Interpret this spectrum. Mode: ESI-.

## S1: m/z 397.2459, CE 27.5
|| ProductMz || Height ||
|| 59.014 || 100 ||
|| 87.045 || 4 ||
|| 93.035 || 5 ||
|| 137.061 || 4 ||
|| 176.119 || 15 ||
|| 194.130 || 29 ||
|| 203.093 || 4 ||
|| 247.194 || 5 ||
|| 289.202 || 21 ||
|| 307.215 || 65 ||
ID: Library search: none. Tentative formulas, best first: C19H33N4O5- 0.44. Fragments with one fitting formula: 59.014 C2H3O2-.

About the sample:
Organism listed for the study: Selaginella moellendorffii
Acquired on: Q Exactive
Study: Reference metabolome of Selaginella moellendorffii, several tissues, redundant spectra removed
